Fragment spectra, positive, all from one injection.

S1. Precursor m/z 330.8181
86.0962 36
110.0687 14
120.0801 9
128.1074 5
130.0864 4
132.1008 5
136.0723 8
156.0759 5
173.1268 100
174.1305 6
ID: Fragments with one fitting formula: 86.0962 C5H12N+. Commonly read as 86.0962 (leucine or isoleucine immonium), though other structures fit. Observed at 179 s.

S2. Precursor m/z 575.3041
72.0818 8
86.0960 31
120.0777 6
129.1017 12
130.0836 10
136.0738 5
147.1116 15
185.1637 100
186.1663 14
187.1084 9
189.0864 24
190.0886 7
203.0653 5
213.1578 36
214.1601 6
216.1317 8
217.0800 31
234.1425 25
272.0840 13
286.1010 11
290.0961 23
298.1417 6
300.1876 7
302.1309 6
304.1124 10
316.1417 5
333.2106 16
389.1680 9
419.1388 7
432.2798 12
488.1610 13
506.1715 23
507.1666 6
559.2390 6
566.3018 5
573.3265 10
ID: Fragments with one fitting formula: 129.1017 C6H13N2O+, 86.0960 C5H12N+. Commonly read as 86.0960 (leucine or isoleucine immonium), though other structures fit. Observed at 156 s.

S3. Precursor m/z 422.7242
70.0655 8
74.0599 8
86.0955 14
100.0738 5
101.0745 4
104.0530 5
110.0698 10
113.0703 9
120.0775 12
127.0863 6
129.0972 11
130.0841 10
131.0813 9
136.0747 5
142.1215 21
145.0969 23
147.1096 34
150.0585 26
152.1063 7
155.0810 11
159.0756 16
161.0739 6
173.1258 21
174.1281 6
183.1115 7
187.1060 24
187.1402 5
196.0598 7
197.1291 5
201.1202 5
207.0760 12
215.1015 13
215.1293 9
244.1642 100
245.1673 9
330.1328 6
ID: Fragments with one fitting formula: 152.1063 C9H14NO+, 127.0863 C6H11N2O+, 113.0703 C5H9N2O+, 110.0698 C5H8N3+, 86.0955 C5H12N+, 74.0599 C3H8NO+, 70.0655 C4H8N+. Observed at 142 s.

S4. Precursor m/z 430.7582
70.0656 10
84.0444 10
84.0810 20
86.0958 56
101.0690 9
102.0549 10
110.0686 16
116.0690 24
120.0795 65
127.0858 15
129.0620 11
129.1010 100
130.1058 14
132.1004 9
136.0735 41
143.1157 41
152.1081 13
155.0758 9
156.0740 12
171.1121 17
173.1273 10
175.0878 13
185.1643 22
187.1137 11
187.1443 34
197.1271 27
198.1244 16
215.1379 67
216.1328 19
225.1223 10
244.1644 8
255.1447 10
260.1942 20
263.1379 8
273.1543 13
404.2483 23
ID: Fragments with one fitting formula: 116.0690 C5H10NO2+, 102.0549 C4H8NO2+, 101.0690 C4H9N2O+, 86.0958 C5H12N+, 84.0810 C5H10N+, 84.0444 C4H6NO+, 70.0656 C4H8N+. Commonly read as 86.0958 (leucine or isoleucine immonium), 84.0810 (lysine or pipecolate immonium), though other structures fit. Observed at 196 s.

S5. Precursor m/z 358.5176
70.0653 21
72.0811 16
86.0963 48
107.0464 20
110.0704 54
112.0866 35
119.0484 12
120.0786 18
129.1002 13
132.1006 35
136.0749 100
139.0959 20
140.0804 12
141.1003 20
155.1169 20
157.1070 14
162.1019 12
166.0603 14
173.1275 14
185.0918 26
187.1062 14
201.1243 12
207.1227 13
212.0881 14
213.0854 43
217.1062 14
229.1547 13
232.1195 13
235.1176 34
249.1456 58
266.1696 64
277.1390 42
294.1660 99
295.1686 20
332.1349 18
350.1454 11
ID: Fragments with one fitting formula: 86.0963 C5H12N+, 72.0811 C4H10N+, 70.0653 C4H8N+. Commonly read as 86.0963 (leucine or isoleucine immonium), 70.0653 (proline immonium), though other structures fit. Observed at 180 s.

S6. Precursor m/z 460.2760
84.0441 9 C4H6NO+
86.0966 16 C5H12N+
129.0627 37
129.1017 24 C6H13N2O+
130.0837 14
140.0679 29 C5H8N4O+•
141.0654 9 C6H9N2O2+
147.1063 8
152.1049 10 C9H14NO+
169.1331 21 C9H17N2O+
171.1444 23
173.0907 8 C7H13N2O3+
183.1464 10
196.1432 58 C10H18N3O+
197.1272 58 C10H17N2O2+
198.1299 18
202.1206 12 C13H16NO+
203.1021 26 C8H15N2O4+
205.0647 13
212.1041 11
213.0854 9 C9H13N2O4+
214.1158 8 C9H16N3O3+
214.1533 100 C10H20N3O2+
215.1566 10
224.1396 18 C13H20O3+•
229.0659 8
229.1551 13 C14H19N3+•
230.0487 15 C6H8N5O5+
231.0975 12 C12H13N3O2+•
234.1441 34
240.1315 9 C11H18N3O3+
242.1466 22 C11H20N3O3+
264.0976 16
331.1961 45
332.2007 10
337.2222 9
ID: Likely formula C20H37N5O7 ([M+H]+, ion C20H38N5O7+). Estimated probability 0.90. Observed at 134 s.

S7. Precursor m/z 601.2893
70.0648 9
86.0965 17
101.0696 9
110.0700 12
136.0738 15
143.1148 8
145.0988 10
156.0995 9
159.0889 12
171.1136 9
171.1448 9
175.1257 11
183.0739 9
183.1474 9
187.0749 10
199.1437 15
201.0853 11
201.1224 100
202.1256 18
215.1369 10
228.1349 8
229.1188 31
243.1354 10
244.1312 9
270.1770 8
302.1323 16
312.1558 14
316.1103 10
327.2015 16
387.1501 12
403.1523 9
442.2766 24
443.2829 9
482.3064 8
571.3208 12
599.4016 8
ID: Fragments with one fitting formula: 101.0696 C4H9N2O+, 86.0965 C5H12N+, 70.0648 C4H8N+. Commonly read as 86.0965 (leucine or isoleucine immonium), though other structures fit. Observed at 178 s.

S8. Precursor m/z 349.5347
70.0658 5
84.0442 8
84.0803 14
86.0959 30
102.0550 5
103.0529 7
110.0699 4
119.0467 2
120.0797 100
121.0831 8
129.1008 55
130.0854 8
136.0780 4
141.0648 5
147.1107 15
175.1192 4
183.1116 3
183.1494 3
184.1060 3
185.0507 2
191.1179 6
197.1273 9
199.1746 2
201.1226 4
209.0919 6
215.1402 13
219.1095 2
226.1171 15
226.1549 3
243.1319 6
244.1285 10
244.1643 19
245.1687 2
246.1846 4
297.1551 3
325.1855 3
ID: Fragments with one fitting formula: 147.1107 C6H15N2O2+, 103.0529 C8H7+, 86.0959 C5H12N+, 84.0803 C5H10N+, 84.0442 C4H6NO+. Commonly read as 86.0959 (leucine or isoleucine immonium), though other structures fit. Observed at 178 s.

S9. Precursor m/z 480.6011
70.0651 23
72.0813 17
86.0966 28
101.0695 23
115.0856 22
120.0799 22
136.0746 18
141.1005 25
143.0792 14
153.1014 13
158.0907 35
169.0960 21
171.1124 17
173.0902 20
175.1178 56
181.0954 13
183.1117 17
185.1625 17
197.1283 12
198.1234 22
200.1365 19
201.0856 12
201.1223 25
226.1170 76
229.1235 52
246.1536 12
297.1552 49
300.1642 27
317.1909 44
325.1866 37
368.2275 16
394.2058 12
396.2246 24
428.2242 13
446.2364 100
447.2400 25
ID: Fragments with one fitting formula: 173.0902 C7H13N2O3+, 153.1014 C8H13N2O+, 115.0856 C5H11N2O+, 101.0695 C4H9N2O+, 86.0966 C5H12N+, 72.0813 C4H10N+, 70.0651 C4H8N+. Commonly read as 86.0966 (leucine or isoleucine immonium), 70.0651 (proline immonium), though other structures fit. Observed at 191 s.

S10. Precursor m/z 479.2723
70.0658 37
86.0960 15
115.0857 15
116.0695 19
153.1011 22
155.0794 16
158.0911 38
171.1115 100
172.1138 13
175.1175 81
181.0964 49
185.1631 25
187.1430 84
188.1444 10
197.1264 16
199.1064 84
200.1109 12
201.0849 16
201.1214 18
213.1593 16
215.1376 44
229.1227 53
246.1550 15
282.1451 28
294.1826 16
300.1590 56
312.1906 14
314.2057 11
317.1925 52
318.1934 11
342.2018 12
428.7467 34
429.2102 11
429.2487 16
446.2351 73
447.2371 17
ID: Fragments with one fitting formula: 116.0695 C5H10NO2+, 115.0857 C5H11N2O+, 86.0960 C5H12N+. Observed at 171 s.

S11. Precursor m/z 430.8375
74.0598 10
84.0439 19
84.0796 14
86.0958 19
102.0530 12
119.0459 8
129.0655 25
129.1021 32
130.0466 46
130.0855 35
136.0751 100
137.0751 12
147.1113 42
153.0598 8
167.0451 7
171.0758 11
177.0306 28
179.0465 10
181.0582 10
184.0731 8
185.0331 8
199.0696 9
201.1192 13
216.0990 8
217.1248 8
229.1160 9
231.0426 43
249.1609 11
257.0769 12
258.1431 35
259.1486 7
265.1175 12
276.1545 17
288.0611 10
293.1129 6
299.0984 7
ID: Fragments with one fitting formula: 147.1113 C6H15N2O2+, 136.0751 C8H10NO+, 129.1021 C6H13N2O+, 102.0530 C4H8NO2+, 86.0958 C5H12N+, 84.0796 C5H10N+, 84.0439 C4H6NO+, 74.0598 C3H8NO+. Commonly read as 136.0751 (tyrosine immonium), 84.0439 (glutamate or glutamine fragment), though other structures fit. Observed at 144 s.

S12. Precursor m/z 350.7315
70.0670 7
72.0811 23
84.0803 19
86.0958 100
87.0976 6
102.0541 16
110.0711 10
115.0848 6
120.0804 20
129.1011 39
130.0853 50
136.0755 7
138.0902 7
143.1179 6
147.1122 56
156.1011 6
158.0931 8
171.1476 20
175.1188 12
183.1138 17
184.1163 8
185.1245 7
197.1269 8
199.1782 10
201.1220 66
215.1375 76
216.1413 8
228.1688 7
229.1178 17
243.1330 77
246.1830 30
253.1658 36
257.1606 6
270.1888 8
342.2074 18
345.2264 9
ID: Fragments with one fitting formula: 136.0755 C8H10NO+, 115.0848 C5H11N2O+, 102.0541 C4H8NO2+, 86.0958 C5H12N+, 84.0803 C5H10N+, 72.0811 C4H10N+. Commonly read as 86.0958 (leucine or isoleucine immonium), 84.0803 (lysine or pipecolate immonium), though other structures fit. Observed at 177 s.

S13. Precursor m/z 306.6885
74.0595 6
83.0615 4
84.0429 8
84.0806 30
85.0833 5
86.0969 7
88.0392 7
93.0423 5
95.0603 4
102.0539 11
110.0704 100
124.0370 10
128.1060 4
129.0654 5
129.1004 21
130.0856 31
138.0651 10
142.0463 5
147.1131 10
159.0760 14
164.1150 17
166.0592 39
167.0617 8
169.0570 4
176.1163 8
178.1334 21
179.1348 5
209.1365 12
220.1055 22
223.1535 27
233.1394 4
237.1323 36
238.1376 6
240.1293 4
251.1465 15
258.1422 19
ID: Fragments with one fitting formula: 102.0539 C4H8NO2+, 88.0392 C3H6NO2+, 84.0806 C5H10N+, 74.0595 C3H8NO+. Commonly read as 84.0806 (lysine or pipecolate immonium), though other structures fit. Observed at 79 s.

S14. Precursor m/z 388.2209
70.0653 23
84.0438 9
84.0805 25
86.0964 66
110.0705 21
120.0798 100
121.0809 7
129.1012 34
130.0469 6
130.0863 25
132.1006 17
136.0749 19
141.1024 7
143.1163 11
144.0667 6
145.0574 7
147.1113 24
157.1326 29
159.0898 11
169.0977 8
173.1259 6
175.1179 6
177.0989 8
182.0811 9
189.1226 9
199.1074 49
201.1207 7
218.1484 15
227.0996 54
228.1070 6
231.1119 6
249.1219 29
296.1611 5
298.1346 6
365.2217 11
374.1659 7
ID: Fragments with one fitting formula: 159.0898 C10H11N2+, 147.1113 C6H15N2O2+, 130.0863 C6H12NO2+, 86.0964 C5H12N+, 84.0805 C5H10N+, 84.0438 C4H6NO+, 70.0653 C4H8N+. Commonly read as 86.0964 (leucine or isoleucine immonium), 84.0805 (lysine or pipecolate immonium), 70.0653 (proline immonium), though other structures fit. Observed at 170 s.

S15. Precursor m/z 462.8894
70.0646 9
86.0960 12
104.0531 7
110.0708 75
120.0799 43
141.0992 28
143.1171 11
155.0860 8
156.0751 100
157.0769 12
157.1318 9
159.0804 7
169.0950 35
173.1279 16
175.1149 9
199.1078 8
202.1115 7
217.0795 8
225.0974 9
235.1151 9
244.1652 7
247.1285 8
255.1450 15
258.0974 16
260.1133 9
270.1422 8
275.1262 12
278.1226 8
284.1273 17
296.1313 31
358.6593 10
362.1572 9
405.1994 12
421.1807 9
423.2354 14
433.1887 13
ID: Fragments with one fitting formula: 86.0960 C5H12N+, 70.0646 C4H8N+. Observed at 159 s.

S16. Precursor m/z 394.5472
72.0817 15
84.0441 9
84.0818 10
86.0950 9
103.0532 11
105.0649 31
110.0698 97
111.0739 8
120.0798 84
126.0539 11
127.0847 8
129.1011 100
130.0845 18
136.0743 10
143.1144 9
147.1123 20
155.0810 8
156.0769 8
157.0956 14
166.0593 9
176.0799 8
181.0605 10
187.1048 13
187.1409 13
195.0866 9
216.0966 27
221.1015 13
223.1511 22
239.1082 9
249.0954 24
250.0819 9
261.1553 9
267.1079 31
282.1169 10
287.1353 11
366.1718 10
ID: Fragments with one fitting formula: 110.0698 C5H8N3+, 103.0532 C8H7+, 86.0950 C5H12N+, 84.0441 C4H6NO+. Commonly read as 110.0698 (histidine immonium), though other structures fit. Observed at 154 s.

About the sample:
Sample origin: Mus musculus
Instrument: impact
Run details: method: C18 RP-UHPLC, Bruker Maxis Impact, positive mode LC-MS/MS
